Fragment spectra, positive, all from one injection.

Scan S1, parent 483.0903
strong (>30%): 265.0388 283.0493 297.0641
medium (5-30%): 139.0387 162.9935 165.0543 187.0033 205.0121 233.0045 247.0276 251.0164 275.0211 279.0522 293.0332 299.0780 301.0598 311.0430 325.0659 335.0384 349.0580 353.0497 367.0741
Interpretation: Likely metal adduct ion. (p = 0.55). Retention 147 s.

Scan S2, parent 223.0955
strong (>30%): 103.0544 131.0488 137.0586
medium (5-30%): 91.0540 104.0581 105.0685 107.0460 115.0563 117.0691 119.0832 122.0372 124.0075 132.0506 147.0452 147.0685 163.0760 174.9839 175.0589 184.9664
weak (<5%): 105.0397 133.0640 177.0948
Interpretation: Precursor loses C5H8O4 to 91.0540. By mass alone: 103.0544 C8H7+, 91.0540 C7H7+. No confident formula. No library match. Retention 159 s.

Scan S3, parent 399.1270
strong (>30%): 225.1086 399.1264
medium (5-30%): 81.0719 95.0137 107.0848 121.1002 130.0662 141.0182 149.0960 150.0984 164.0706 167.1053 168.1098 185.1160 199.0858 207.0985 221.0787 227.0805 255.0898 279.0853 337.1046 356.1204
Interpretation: Tentative composition C17H20N4NaO6+. This scan alone may not settle the call. Retention 167 s.

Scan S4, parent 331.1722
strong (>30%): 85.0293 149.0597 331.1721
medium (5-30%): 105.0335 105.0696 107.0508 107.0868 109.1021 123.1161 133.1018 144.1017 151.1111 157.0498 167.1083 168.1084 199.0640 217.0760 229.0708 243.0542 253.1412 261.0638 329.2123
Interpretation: By mass alone: 144.1017 C7H14NO2+, 133.1018 C10H13+, 105.0696 C8H9+. No confident formula. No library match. Retention 194 s.

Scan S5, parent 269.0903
strong (>30%): 134.0957 [C9H12N+] 162.0915 [C10H12NO+]
medium (5-30%): 84.0448 [C4H6NO+] 84.0802 [C5H10N+] 93.0704 [C7H9+] 97.0995 105.0707 [C8H9+] 130.0504 [C5H8NO3+] 133.0983 135.0795 [C9H11O+] 135.0968 161.1061 170.0712 [C10H11NaO+•] 197.0805 [C11H12NNaO+•] 197.1267 199.0631 209.0797 226.0563 227.0694 254.0461 267.1206 267.1574
Interpretation: Tentative composition C13H14N2NaO3+. Another ion of the same compound would help confirm this. (p = 0.69). Retention 198 s.

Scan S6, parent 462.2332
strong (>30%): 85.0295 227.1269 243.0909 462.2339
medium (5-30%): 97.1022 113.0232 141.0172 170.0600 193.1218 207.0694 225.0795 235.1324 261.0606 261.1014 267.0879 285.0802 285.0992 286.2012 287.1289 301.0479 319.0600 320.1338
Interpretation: Tentative composition C21H36NO10+. This scan alone may not settle the call. Retention 201 s.

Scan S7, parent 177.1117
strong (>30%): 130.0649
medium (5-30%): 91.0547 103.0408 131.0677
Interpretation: Tentative composition C8H17O4+. Possibly formed in the source. Much of the strong signal is not assigned to this ion. Retention 205 s.

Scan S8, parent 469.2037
strong (>30%): 165.0903 [C10H13O2+] 293.1721 [C15H26NaO4+]
medium (5-30%): 291.1552 294.1756 295.1562
weak (<5%): 203.0699 [C12H11O3+]
Interpretation: Tentative composition C21H34NaO10+. (p = 0.66). Retention 232 s.

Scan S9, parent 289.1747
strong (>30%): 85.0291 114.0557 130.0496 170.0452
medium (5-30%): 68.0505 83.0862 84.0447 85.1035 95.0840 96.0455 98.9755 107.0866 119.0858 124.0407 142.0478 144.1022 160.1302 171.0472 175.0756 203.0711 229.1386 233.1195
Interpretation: By mass alone: 144.1022 C7H14NO2+, 130.0496 C5H8NO3+, 119.0858 C9H11+, 84.0447 C4H6NO+. No confident formula. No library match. Retention 234 s.

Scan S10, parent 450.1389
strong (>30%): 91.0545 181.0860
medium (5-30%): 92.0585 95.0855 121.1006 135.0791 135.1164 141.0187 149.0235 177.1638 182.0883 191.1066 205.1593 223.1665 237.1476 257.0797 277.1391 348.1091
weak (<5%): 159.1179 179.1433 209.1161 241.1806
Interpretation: By mass alone: 141.0187 C6H5O4+, 135.1164 C10H15+, 121.1006 C9H13+, 95.0855 C7H11+, 91.0545 C7H7+. No confident formula. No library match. Retention 253 s.

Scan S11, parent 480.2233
strong (>30%): 302.1757 [C18H24NO3+] 304.1907 [C18H26NO3+]
medium (5-30%): 86.0965 [C5H12N+] 112.0754 [C6H10NO+] 123.0438 [C7H7O2+] 182.1537 [C11H20NO+] 194.1538 [C12H20NO+] 201.0917 [C13H13O2+] 249.1840 [C16H25O2+] 303.1745 [C22H23O+] 305.1938
weak (<5%): 135.1177 [C10H15+] 141.0177 [C6H5O4+] 173.0959 [C12H13O+] 306.1947 307.1837
Interpretation: Likely formula C24H33NO9 ([M+H]+, ion C24H34NO9+). (p = 0.90). Retention 261 s.

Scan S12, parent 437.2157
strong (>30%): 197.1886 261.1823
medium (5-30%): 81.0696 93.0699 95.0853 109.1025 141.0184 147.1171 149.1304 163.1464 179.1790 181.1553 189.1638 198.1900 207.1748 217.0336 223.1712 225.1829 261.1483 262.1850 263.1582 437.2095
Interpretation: By mass alone: 147.1171 C11H15+, 141.0184 C6H5O4+, 95.0853 C7H11+, 93.0699 C7H9+, 81.0696 C6H9+. No confident formula. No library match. Retention 267 s.

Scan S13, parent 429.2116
strong (>30%): 163.1116 [C11H15O+] 175.1106 217.1587 [C15H21O+]
medium (5-30%): 107.0870 120.0809 121.0643 [C8H9O+] 121.0988 133.1001 135.1168 [C10H15+] 145.1002 147.1172 [C11H15+] 161.1312 162.1042 164.1159 175.1453 176.1132 189.1282 [C13H17O+] 189.1649 218.1634 221.1553 235.1715 329.1257
Interpretation: Likely formula C21H32O9 ([M+H]+, ion C21H33O9+). This scan alone may not settle the call. (p = 0.90). Retention 269 s.

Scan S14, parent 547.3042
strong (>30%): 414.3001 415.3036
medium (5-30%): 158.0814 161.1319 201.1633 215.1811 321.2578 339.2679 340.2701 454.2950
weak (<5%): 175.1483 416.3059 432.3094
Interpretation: The ion is C26H47N2O8S+. Retention 279 s.

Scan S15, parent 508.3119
strong (>30%): 279.2322 [C18H31O2+]
medium (5-30%): 81.0720 95.0856 [C7H11+] 107.0828 109.1001 121.1010 [C9H13+] 123.1181 135.1176 [C10H15+] 137.1313 141.0169 149.0978 161.1351 173.1185 185.1176 [C10H17O3+] 243.2097 [C18H27+] 251.2335 261.2206 [C18H29O+] 277.1494 280.2336 311.1526 337.2330 469.1811
Interpretation: Likely formula C24H42O10 ([M+NH4]+, ion C24H46NO10+). Class: Fatty Acyls. This scan alone may not settle the call. (p = 0.89). Retention 310 s.
Possible structures for C24H42O10 [M+NH4]+ (probability): 9% 12-Hydroxy-13-O-glucuronoside-octadec-9Z-enoate, CCCCCC(O)C(CC=CCCCCCCCC(=O)O)OC1OC(C(=O)O)C(O)C(O)C1O; 9% 12-O-Glucuronoside-13-hydroxyoctadec-9Z-enoate, CCCCCC(OC1OC(C(=O)O)C(O)C(O)C1O)C(O)CC=CCCCCCCCC(=O)O; 5% 9-Hydroxy-10-O-glucuronoside-12Z-octadecenoate, CCCCCC=CCC(OC1OC(C(=O)O)C(O)C(O)C1O)C(O)CCCCCCCC(=O)O; 4% 10-Hydroxy-octadec-12Z-enoate-9-glucuronide, CCCCCC=CCC(O)C(CCCCCCCC(=O)O)OC1OC(C(=O)O)C(O)C(O)C1O; 73% something else

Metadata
Source: Homo sapiens
Acquired on: impact
This injection: method: C18 RP-UHPLC, positive mode, Bruker Maxis Impact; clinical group: type 1 diabetes; material: Urine
Study: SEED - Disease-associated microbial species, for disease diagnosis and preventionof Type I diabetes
Tags: SEED Grants, GNPS, Metabolomics, Type 1 Diabetes
Accession: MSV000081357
